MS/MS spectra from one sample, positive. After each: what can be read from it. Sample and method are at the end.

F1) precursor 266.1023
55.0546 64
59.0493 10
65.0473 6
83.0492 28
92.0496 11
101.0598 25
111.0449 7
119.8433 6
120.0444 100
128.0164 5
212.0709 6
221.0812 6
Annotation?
Likely 2-(5-carboxypentanoylamino)benzoic acid, O=C(O)CCCCC(=O)Nc1ccccc1C(=O)O (C13H15NO5, [M+H]+). Confidence 0.72. RT = 3.5 min.
Peak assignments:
- m/z 55.0546 C4H7+
- m/z 59.0493 C3H7O+
- m/z 83.0492 C5H7O+
- m/z 92.0496 C6H6N+
- m/z 101.0598 C5H9O2+
- m/z 111.0449 C6H7O2+
- m/z 120.0444 C7H6NO+
- m/z 212.0709 C13H10NO2+ (loss of 3 H2O)
- m/z 221.0812 C12H13O4+ (loss of CH3NO)
Chance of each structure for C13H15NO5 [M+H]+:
- 2-(5-carboxypentanoylamino)benzoic acid, O=C(O)CCCCC(=O)Nc1ccccc1C(=O)O 72%
- other 28%

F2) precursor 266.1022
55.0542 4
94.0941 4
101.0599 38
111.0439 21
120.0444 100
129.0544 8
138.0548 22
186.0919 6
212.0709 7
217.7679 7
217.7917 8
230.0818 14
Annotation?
Likely 2-(5-carboxypentanoylamino)benzoic acid, O=C(O)CCCCC(=O)Nc1ccccc1C(=O)O (C13H15NO5, [M+H]+). Confidence 0.75. RT = 3.5 min.
Peak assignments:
- m/z 55.0542 C4H7+
- m/z 101.0599 C5H9O2+
- m/z 111.0439 C6H7O2+
- m/z 120.0444 C7H6NO+
- m/z 129.0544 C6H9O3+
- m/z 138.0548 C7H8NO2+
- m/z 186.0919 C12H12NO+ (loss of CH4O4)
- m/z 212.0709 C13H10NO2+ (loss of 3 H2O)
- m/z 230.0818 C13H12NO3+ (loss of 2 H2O)
Chance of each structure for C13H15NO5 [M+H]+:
- 2-(5-carboxypentanoylamino)benzoic acid, O=C(O)CCCCC(=O)Nc1ccccc1C(=O)O 75%
- other 25%

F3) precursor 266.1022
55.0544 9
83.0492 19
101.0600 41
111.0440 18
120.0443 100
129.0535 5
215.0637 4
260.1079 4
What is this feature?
Likely 2-(5-carboxypentanoylamino)benzoic acid, O=C(O)CCCCC(=O)Nc1ccccc1C(=O)O (C13H15NO5, [M+H]+). Confidence 0.74. RT = 3.5 min.
Peak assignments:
- m/z 55.0544 C4H7+
- m/z 83.0492 C5H7O+
- m/z 101.0600 C5H9O2+
- m/z 111.0440 C6H7O2+
- m/z 120.0443 C7H6NO+
Chance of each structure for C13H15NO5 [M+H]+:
- 2-(5-carboxypentanoylamino)benzoic acid, O=C(O)CCCCC(=O)Nc1ccccc1C(=O)O 74%
- other 26%

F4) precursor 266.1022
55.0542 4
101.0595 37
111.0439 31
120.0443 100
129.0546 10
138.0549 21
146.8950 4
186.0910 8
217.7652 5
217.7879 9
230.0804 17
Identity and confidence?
Likely 2-(5-carboxypentanoylamino)benzoic acid, O=C(O)CCCCC(=O)Nc1ccccc1C(=O)O (C13H15NO5, [M+H]+). Confidence 0.75. RT = 3.5 min.
Peak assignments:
- m/z 55.0542 C4H7+
- m/z 101.0595 C5H9O2+
- m/z 111.0439 C6H7O2+
- m/z 120.0443 C7H6NO+
- m/z 129.0546 C6H9O3+
- m/z 138.0549 C7H8NO2+
- m/z 186.0910 C12H12NO+ (loss of CH4O4)
- m/z 230.0804 C13H12NO3+ (loss of 2 H2O)
Chance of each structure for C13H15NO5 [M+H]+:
- 2-(5-carboxypentanoylamino)benzoic acid, O=C(O)CCCCC(=O)Nc1ccccc1C(=O)O 75%
- other 25%

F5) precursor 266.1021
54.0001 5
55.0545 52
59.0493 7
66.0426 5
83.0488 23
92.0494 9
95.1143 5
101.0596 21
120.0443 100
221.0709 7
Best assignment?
Likely 2-(5-carboxypentanoylamino)benzoic acid, O=C(O)CCCCC(=O)Nc1ccccc1C(=O)O (C13H15NO5, [M+H]+). Confidence 0.71. RT = 3.5 min.
Peak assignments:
- m/z 55.0545 C4H7+
- m/z 59.0493 C3H7O+
- m/z 83.0488 C5H7O+
- m/z 92.0494 C6H6N+
- m/z 101.0596 C5H9O2+
- m/z 120.0443 C7H6NO+
Chance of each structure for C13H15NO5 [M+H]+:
- 2-(5-carboxypentanoylamino)benzoic acid, O=C(O)CCCCC(=O)Nc1ccccc1C(=O)O 71%
- other 29%

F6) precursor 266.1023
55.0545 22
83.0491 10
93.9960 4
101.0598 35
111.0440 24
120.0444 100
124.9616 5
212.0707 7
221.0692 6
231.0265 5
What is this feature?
Likely 2-(5-carboxypentanoylamino)benzoic acid, O=C(O)CCCCC(=O)Nc1ccccc1C(=O)O (C13H15NO5, [M+H]+). Confidence 0.74. RT = 3.5 min.
Peak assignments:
- m/z 55.0545 C4H7+
- m/z 83.0491 C5H7O+
- m/z 101.0598 C5H9O2+
- m/z 111.0440 C6H7O2+
- m/z 120.0444 C7H6NO+
- m/z 212.0707 C13H10NO2+ (loss of 3 H2O)
Chance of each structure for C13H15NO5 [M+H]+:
- 2-(5-carboxypentanoylamino)benzoic acid, O=C(O)CCCCC(=O)Nc1ccccc1C(=O)O 74%
- other 26%

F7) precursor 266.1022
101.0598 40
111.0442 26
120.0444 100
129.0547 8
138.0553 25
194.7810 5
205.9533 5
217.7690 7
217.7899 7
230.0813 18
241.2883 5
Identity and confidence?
Likely 2-(5-carboxypentanoylamino)benzoic acid, O=C(O)CCCCC(=O)Nc1ccccc1C(=O)O (C13H15NO5, [M+H]+). Class: Benzene and substituted derivatives. Confidence 0.74. RT = 3.5 min.
Peak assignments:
- m/z 101.0598 C5H9O2+
- m/z 111.0442 C6H7O2+
- m/z 120.0444 C7H6NO+
- m/z 129.0547 C6H9O3+
- m/z 138.0553 C7H8NO2+
- m/z 230.0813 C13H12NO3+ (loss of 2 H2O)
Chance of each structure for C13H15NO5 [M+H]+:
- 2-(5-carboxypentanoylamino)benzoic acid, O=C(O)CCCCC(=O)Nc1ccccc1C(=O)O 74%
- other 26%

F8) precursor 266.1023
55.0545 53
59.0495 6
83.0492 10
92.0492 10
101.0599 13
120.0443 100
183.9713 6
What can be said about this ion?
Tentatively 2-(5-carboxypentanoylamino)benzoic acid, O=C(O)CCCCC(=O)Nc1ccccc1C(=O)O (C13H15NO5, [M+H]+). Class: Benzene and substituted derivatives. Confidence 0.69. RT = 3.5 min.
Peak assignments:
- m/z 55.0545 C4H7+
- m/z 59.0495 C3H7O+
- m/z 83.0492 C5H7O+
- m/z 92.0492 C6H6N+
- m/z 101.0599 C5H9O2+
- m/z 120.0443 C7H6NO+
Chance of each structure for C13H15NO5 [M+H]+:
- 2-(5-carboxypentanoylamino)benzoic acid, O=C(O)CCCCC(=O)Nc1ccccc1C(=O)O 69%
- other 31%

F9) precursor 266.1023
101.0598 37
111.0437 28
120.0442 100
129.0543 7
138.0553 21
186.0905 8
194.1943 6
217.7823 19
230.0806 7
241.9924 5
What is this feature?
Likely 2-(5-carboxypentanoylamino)benzoic acid, O=C(O)CCCCC(=O)Nc1ccccc1C(=O)O (C13H15NO5, [M+H]+). Confidence 0.74. RT = 3.5 min.
Peak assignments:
- m/z 101.0598 C5H9O2+
- m/z 111.0437 C6H7O2+
- m/z 120.0442 C7H6NO+
- m/z 129.0543 C6H9O3+
- m/z 138.0553 C7H8NO2+
- m/z 186.0905 C12H12NO+ (loss of CH4O4)
- m/z 230.0806 C13H12NO3+ (loss of 2 H2O)
Chance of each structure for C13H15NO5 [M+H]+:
- 2-(5-carboxypentanoylamino)benzoic acid, O=C(O)CCCCC(=O)Nc1ccccc1C(=O)O 74%
- other 26%

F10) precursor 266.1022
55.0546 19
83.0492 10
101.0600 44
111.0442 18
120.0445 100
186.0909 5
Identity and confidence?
Likely 2-(5-carboxypentanoylamino)benzoic acid, O=C(O)CCCCC(=O)Nc1ccccc1C(=O)O (C13H15NO5, [M+H]+). Class: Benzene and substituted derivatives. Confidence 0.75. RT = 3.5 min.
Peak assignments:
- m/z 55.0546 C4H7+
- m/z 83.0492 C5H7O+
- m/z 101.0600 C5H9O2+
- m/z 111.0442 C6H7O2+
- m/z 120.0445 C7H6NO+
- m/z 186.0909 C12H12NO+ (loss of CH4O4)
Chance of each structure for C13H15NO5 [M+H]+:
- 2-(5-carboxypentanoylamino)benzoic acid, O=C(O)CCCCC(=O)Nc1ccccc1C(=O)O 75%
- other 25%

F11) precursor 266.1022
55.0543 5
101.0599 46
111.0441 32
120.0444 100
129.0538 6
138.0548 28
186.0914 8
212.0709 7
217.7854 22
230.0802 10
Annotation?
Likely 2-(5-carboxypentanoylamino)benzoic acid, O=C(O)CCCCC(=O)Nc1ccccc1C(=O)O (C13H15NO5, [M+H]+). Confidence 0.75. RT = 3.5 min.
Peak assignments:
- m/z 55.0543 C4H7+
- m/z 101.0599 C5H9O2+
- m/z 111.0441 C6H7O2+
- m/z 120.0444 C7H6NO+
- m/z 129.0538 C6H9O3+
- m/z 138.0548 C7H8NO2+
- m/z 186.0914 C12H12NO+ (loss of CH4O4)
- m/z 212.0709 C13H10NO2+ (loss of 3 H2O)
- m/z 230.0802 C13H12NO3+ (loss of 2 H2O)
Chance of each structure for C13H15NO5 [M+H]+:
- 2-(5-carboxypentanoylamino)benzoic acid, O=C(O)CCCCC(=O)Nc1ccccc1C(=O)O 75%
- other 25%

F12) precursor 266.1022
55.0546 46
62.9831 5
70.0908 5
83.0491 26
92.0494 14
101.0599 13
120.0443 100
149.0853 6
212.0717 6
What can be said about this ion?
Likely 2-(5-carboxypentanoylamino)benzoic acid, O=C(O)CCCCC(=O)Nc1ccccc1C(=O)O (C13H15NO5, [M+H]+). Class: Benzene and substituted derivatives. Confidence 0.71. RT = 3.5 min.
Peak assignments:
- m/z 55.0546 C4H7+
- m/z 83.0491 C5H7O+
- m/z 92.0494 C6H6N+
- m/z 101.0599 C5H9O2+
- m/z 120.0443 C7H6NO+
Chance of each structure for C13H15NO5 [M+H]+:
- 2-(5-carboxypentanoylamino)benzoic acid, O=C(O)CCCCC(=O)Nc1ccccc1C(=O)O 71%
- other 29%

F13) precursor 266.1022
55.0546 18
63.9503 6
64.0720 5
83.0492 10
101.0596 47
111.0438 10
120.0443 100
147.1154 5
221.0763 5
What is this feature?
Likely 2-(5-carboxypentanoylamino)benzoic acid, O=C(O)CCCCC(=O)Nc1ccccc1C(=O)O (C13H15NO5, [M+H]+). Confidence 0.74. RT = 3.5 min.
Peak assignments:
- m/z 55.0546 C4H7+
- m/z 83.0492 C5H7O+
- m/z 101.0596 C5H9O2+
- m/z 111.0438 C6H7O2+
- m/z 120.0443 C7H6NO+
Chance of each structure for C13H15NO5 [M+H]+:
- 2-(5-carboxypentanoylamino)benzoic acid, O=C(O)CCCCC(=O)Nc1ccccc1C(=O)O 74%
- other 26%

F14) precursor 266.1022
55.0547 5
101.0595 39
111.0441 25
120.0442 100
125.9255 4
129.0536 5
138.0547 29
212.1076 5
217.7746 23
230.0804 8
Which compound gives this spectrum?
Likely 2-(5-carboxypentanoylamino)benzoic acid, O=C(O)CCCCC(=O)Nc1ccccc1C(=O)O (C13H15NO5, [M+H]+). Class: Benzene and substituted derivatives. Confidence 0.74. RT = 3.5 min.
Peak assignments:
- m/z 55.0547 C4H7+
- m/z 101.0595 C5H9O2+
- m/z 111.0441 C6H7O2+
- m/z 120.0442 C7H6NO+
- m/z 129.0536 C6H9O3+
- m/z 138.0547 C7H8NO2+
- m/z 230.0804 C13H12NO3+ (loss of 2 H2O)
Chance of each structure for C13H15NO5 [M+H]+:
- 2-(5-carboxypentanoylamino)benzoic acid, O=C(O)CCCCC(=O)Nc1ccccc1C(=O)O 74%
- other 26%

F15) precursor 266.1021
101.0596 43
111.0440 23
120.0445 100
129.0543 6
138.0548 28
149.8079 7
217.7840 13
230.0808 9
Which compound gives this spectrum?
Likely 2-(5-carboxypentanoylamino)benzoic acid, O=C(O)CCCCC(=O)Nc1ccccc1C(=O)O (C13H15NO5, [M+H]+). Confidence 0.74. RT = 3.6 min.
Peak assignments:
- m/z 101.0596 C5H9O2+
- m/z 111.0440 C6H7O2+
- m/z 120.0445 C7H6NO+
- m/z 129.0543 C6H9O3+
- m/z 138.0548 C7H8NO2+
- m/z 230.0808 C13H12NO3+ (loss of 2 H2O)
Chance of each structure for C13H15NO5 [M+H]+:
- 2-(5-carboxypentanoylamino)benzoic acid, O=C(O)CCCCC(=O)Nc1ccccc1C(=O)O 74%
- other 26%

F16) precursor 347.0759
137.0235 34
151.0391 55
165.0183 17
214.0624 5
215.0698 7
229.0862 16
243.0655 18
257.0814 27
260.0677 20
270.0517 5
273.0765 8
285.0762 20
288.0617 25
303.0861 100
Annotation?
Likely formula C17H14O8 ([M+H]+, ion C17H15O8+). Confidence 0.74. RT = 5.7 min.
Peak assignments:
- m/z 137.0235 C7H5O3+
- m/z 151.0391 C8H7O3+
- m/z 165.0183 C8H5O4+
- m/z 215.0698 C13H11O3+
- m/z 229.0862 C14H13O3+
- m/z 243.0655 C14H11O4+
- m/z 257.0814 C15H13O4+ (loss of C2H2O4)
- m/z 260.0677 C14H12O5+•
- m/z 273.0765 C15H13O5+ (loss of C2H2O3)
- m/z 285.0762 C16H13O5+ (loss of CH2O3)
- m/z 288.0617 C15H12O6+•
- m/z 303.0861 C16H15O6+ (loss of CO2)
Chance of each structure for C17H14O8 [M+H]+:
- COC(=O)C1=CC(OC)=CC(=O)C12OC(=O)c1c(O)cc(C)cc1O2 34%
- COc1c(C)c(C(=O)O)cc2c1Oc1c(O)c(O)cc(C)c1C(=O)O2 12%
- COC(=O)C1=CC(=O)C=C(OC)C12OC(=O)c1c(O)cc(C)cc1O2 11%
- other 43%

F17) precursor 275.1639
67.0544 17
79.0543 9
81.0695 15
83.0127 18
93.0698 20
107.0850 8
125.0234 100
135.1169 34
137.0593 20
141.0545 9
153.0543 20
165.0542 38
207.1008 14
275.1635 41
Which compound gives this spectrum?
Likely formula C17H22O3 ([M+H]+, ion C17H23O3+). Confidence 0.78. RT = 5.7 min.
Peak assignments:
- m/z 67.0544 C5H7+
- m/z 79.0543 C6H7+
- m/z 81.0695 C6H9+
- m/z 83.0127 C4H3O2+
- m/z 93.0698 C7H9+
- m/z 107.0850 C8H11+
- m/z 125.0234 C6H5O3+
- m/z 135.1169 C10H15+
- m/z 137.0593 C8H9O2+
- m/z 141.0545 C7H9O3+
- m/z 153.0543 C8H9O3+
- m/z 165.0542 C9H9O3+
- m/z 207.1008 C12H15O3+ (loss of C5H8)
- m/z 275.1635 precursor
Chance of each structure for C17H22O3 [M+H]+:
- Cc1c(O)cc(C2C(C)C=CC3CCCCC32)oc1=O 24%
- CC=CC=CCCCCC=Cc1cc(O)c(C)c(=O)o1 19%
- other 57%

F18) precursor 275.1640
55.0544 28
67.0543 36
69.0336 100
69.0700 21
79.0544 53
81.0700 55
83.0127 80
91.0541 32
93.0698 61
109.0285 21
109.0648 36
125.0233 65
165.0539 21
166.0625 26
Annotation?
Tentatively CC=CC=CCCCCC=Cc1cc(O)c(C)c(=O)o1 or a related isomer (C17H22O3, [M+H]+). Confidence 0.51. RT = 5.8 min.
Peak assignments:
- m/z 55.0544 C4H7+
- m/z 67.0543 C5H7+
- m/z 69.0336 C4H5O+
- m/z 69.0700 C5H9+
- m/z 79.0544 C6H7+
- m/z 81.0700 C6H9+
- m/z 83.0127 C4H3O2+
- m/z 91.0541 C7H7+
- m/z 93.0698 C7H9+
- m/z 109.0285 C6H5O2+
- m/z 109.0648 C7H9O+
- m/z 125.0233 C6H5O3+
- m/z 165.0539 C9H9O3+
- m/z 166.0625 C9H10O3+•
Chance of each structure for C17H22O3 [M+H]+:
- CC=CC=CCCCCC=Cc1cc(O)c(C)c(=O)o1 32%
- Cc1c(O)cc(C2C(C)C=CC3CCCCC32)oc1=O 14%
- other 54%

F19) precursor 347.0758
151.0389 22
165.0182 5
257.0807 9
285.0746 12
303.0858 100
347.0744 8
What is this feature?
Likely formula C17H14O8 ([M+H]+, ion C17H15O8+). Confidence 0.76. RT = 5.8 min.
Peak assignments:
- m/z 151.0389 C8H7O3+
- m/z 165.0182 C8H5O4+
- m/z 257.0807 C15H13O4+ (loss of C2H2O4)
- m/z 285.0746 C16H13O5+ (loss of CH2O3)
- m/z 303.0858 C16H15O6+ (loss of CO2)
- m/z 347.0744 precursor
Chance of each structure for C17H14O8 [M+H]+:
- COC(=O)C1=CC(OC)=CC(=O)C12OC(=O)c1c(O)cc(C)cc1O2 34%
- COc1c(C)c(C(=O)O)cc2c1Oc1c(O)c(O)cc(C)c1C(=O)O2 12%
- COC(=O)C1=CC(=O)C=C(OC)C12OC(=O)c1c(O)cc(C)cc1O2 11%
- other 43%

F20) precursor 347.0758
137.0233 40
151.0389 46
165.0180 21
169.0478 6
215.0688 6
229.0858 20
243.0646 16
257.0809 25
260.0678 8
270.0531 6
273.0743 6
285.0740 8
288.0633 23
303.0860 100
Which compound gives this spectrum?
Likely formula C17H14O8 ([M+H]+, ion C17H15O8+). Confidence 0.74. RT = 5.8 min.
Peak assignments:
- m/z 137.0233 C7H5O3+
- m/z 151.0389 C8H7O3+
- m/z 165.0180 C8H5O4+
- m/z 229.0858 C14H13O3+
- m/z 243.0646 C14H11O4+
- m/z 257.0809 C15H13O4+ (loss of C2H2O4)
- m/z 288.0633 C15H12O6+•
- m/z 303.0860 C16H15O6+ (loss of CO2)
Chance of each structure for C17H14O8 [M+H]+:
- COC(=O)C1=CC(OC)=CC(=O)C12OC(=O)c1c(O)cc(C)cc1O2 34%
- COc1c(C)c(C(=O)O)cc2c1Oc1c(O)c(O)cc(C)c1C(=O)O2 12%
- COC(=O)C1=CC(=O)C=C(OC)C12OC(=O)c1c(O)cc(C)cc1O2 11%
- other 43%

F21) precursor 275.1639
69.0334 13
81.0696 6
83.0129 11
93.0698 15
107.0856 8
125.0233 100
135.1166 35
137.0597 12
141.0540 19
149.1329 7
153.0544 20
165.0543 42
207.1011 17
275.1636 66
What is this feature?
Likely formula C17H22O3 ([M+H]+, ion C17H23O3+). Confidence 0.78. RT = 5.8 min.
Peak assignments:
- m/z 69.0334 C4H5O+
- m/z 81.0696 C6H9+
- m/z 83.0129 C4H3O2+
- m/z 93.0698 C7H9+
- m/z 107.0856 C8H11+
- m/z 125.0233 C6H5O3+
- m/z 135.1166 C10H15+
- m/z 137.0597 C8H9O2+
- m/z 141.0540 C7H9O3+
- m/z 149.1329 C11H17+
- m/z 153.0544 C8H9O3+
- m/z 165.0543 C9H9O3+
- m/z 207.1011 C12H15O3+ (loss of C5H8)
- m/z 275.1636 precursor
Chance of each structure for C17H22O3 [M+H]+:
- Cc1c(O)cc(C2C(C)C=CC3CCCCC32)oc1=O 24%
- CC=CC=CCCCCC=Cc1cc(O)c(C)c(=O)o1 19%
- other 57%

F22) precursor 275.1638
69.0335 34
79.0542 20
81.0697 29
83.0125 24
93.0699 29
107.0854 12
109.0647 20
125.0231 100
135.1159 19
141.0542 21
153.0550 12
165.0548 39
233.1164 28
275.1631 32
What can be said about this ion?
Likely formula C17H22O3 ([M+H]+, ion C17H23O3+). Confidence 0.77. RT = 5.8 min.
Peak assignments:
- m/z 69.0335 C4H5O+
- m/z 79.0542 C6H7+
- m/z 81.0697 C6H9+
- m/z 83.0125 C4H3O2+
- m/z 93.0699 C7H9+
- m/z 107.0854 C8H11+
- m/z 109.0647 C7H9O+
- m/z 125.0231 C6H5O3+
- m/z 135.1159 C10H15+
- m/z 141.0542 C7H9O3+
- m/z 153.0550 C8H9O3+
- m/z 165.0548 C9H9O3+
- m/z 233.1164 C14H17O3+ (loss of C3H6)
- m/z 275.1631 precursor
Chance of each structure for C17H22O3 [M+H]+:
- Cc1c(O)cc(C2C(C)C=CC3CCCCC32)oc1=O 24%
- CC=CC=CCCCCC=Cc1cc(O)c(C)c(=O)o1 19%
- other 57%

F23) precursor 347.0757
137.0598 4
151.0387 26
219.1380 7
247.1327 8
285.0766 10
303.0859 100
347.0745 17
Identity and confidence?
Likely formula C17H14O8 ([M+H]+, ion C17H15O8+). Confidence 0.73. RT = 5.8 min.
Peak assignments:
- m/z 137.0598 C8H9O2+
- m/z 151.0387 C8H7O3+
- m/z 303.0859 C16H15O6+ (loss of CO2)
- m/z 347.0745 precursor
Chance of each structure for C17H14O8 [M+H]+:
- COC(=O)C1=CC(OC)=CC(=O)C12OC(=O)c1c(O)cc(C)cc1O2 34%
- COc1c(C)c(C(=O)O)cc2c1Oc1c(O)c(O)cc(C)c1C(=O)O2 12%
- COC(=O)C1=CC(=O)C=C(OC)C12OC(=O)c1c(O)cc(C)cc1O2 11%
- other 43%

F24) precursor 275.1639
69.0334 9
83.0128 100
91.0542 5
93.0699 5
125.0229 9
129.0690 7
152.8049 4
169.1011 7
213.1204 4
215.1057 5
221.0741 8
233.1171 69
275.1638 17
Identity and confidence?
Likely formula C17H22O3 ([M+H]+, ion C17H23O3+). Confidence 0.74. RT = 5.9 min.
Peak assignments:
- m/z 69.0334 C4H5O+
- m/z 83.0128 C4H3O2+
- m/z 91.0542 C7H7+
- m/z 93.0699 C7H9+
- m/z 125.0229 C6H5O3+
- m/z 129.0690 C10H9+
- m/z 169.1011 C13H13+
- m/z 215.1057 C14H15O2+ (loss of C3H8O)
- m/z 233.1171 C14H17O3+ (loss of C3H6)
- m/z 275.1638 precursor
Chance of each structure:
- Cc1c(O)cc(C2C(C)C=CC3CCCCC32)oc1=O as [M+H]+ 18%
- salinipyrone A, CCC(O)C(C)C=C(C)C=Cc1oc(=O)c(C)c(O)c1C as [M+H-H2O]+ 4%
- other 78%

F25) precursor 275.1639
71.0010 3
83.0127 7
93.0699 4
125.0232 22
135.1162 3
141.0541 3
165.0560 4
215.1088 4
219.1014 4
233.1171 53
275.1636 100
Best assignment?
Likely formula C17H22O3 ([M+H]+, ion C17H23O3+). Confidence 0.77. RT = 5.9 min.
Peak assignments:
- m/z 83.0127 C4H3O2+
- m/z 93.0699 C7H9+
- m/z 125.0232 C6H5O3+
- m/z 135.1162 C10H15+
- m/z 141.0541 C7H9O3+
- m/z 219.1014 C13H15O3+ (loss of C4H8)
- m/z 233.1171 C14H17O3+ (loss of C3H6)
- m/z 275.1636 precursor
Chance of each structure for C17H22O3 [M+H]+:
- Cc1c(O)cc(C2C(C)C=CC3CCCCC32)oc1=O 48%
- other 52%

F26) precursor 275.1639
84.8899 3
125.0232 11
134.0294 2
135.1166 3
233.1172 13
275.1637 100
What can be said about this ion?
Best ion formula, uncertain: C17H23O3+. Confidence 0.69. RT = 5.9 min.
Peak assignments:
- m/z 125.0232 C6H5O3+
- m/z 135.1166 C10H15+
- m/z 233.1172 C14H17O3+ (loss of C3H6)
- m/z 275.1637 precursor
Chance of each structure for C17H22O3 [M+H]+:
- Cc1c(O)cc(C2C(C)C=CC3CCCCC32)oc1=O 48%
- other 52%

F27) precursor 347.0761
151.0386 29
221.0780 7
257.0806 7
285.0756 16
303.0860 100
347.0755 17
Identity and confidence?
Likely formula C17H14O8 ([M+H]+, ion C17H15O8+). Confidence 0.74. RT = 5.9 min.
Peak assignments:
- m/z 151.0386 C8H7O3+
- m/z 257.0806 C15H13O4+ (loss of C2H2O4)
- m/z 285.0756 C16H13O5+ (loss of CH2O3)
- m/z 303.0860 C16H15O6+ (loss of CO2)
- m/z 347.0755 precursor
Chance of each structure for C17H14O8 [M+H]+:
- COC(=O)C1=CC(OC)=CC(=O)C12OC(=O)c1c(O)cc(C)cc1O2 34%
- COc1c(C)c(C(=O)O)cc2c1Oc1c(O)c(O)cc(C)c1C(=O)O2 12%
- COC(=O)C1=CC(=O)C=C(OC)C12OC(=O)c1c(O)cc(C)cc1O2 11%
- other 43%

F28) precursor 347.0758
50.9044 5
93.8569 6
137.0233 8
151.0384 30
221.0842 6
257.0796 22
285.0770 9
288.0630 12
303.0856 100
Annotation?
Likely formula C17H14O8 ([M+H]+, ion C17H15O8+). Confidence 0.75. RT = 5.9 min.
Peak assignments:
- m/z 137.0233 C7H5O3+
- m/z 151.0384 C8H7O3+
- m/z 288.0630 C15H12O6+•
- m/z 303.0856 C16H15O6+ (loss of CO2)
Chance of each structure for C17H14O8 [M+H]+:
- COC(=O)C1=CC(OC)=CC(=O)C12OC(=O)c1c(O)cc(C)cc1O2 34%
- COc1c(C)c(C(=O)O)cc2c1Oc1c(O)c(O)cc(C)c1C(=O)O2 12%
- COC(=O)C1=CC(=O)C=C(OC)C12OC(=O)c1c(O)cc(C)cc1O2 11%
- other 43%

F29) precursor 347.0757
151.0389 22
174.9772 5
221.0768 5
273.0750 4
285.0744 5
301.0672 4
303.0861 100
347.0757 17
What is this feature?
Likely formula C17H14O8 ([M+H]+, ion C17H15O8+). Confidence 0.73. RT = 6.0 min.
Peak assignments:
- m/z 151.0389 C8H7O3+
- m/z 273.0750 C15H13O5+ (loss of C2H2O3)
- m/z 303.0861 C16H15O6+ (loss of CO2)
- m/z 347.0757 precursor
Chance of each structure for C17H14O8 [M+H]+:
- COC(=O)C1=CC(OC)=CC(=O)C12OC(=O)c1c(O)cc(C)cc1O2 34%
- COc1c(C)c(C(=O)O)cc2c1Oc1c(O)c(O)cc(C)c1C(=O)O2 12%
- COC(=O)C1=CC(=O)C=C(OC)C12OC(=O)c1c(O)cc(C)cc1O2 11%
- other 43%

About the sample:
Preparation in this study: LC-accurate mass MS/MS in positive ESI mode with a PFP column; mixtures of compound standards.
This injection: run type: standard; material: mixture of reference compounds (metabolites and exposome chemicals); method: positive ESI, PFP column
Study: 2022 CASMI Contest - Raw Data
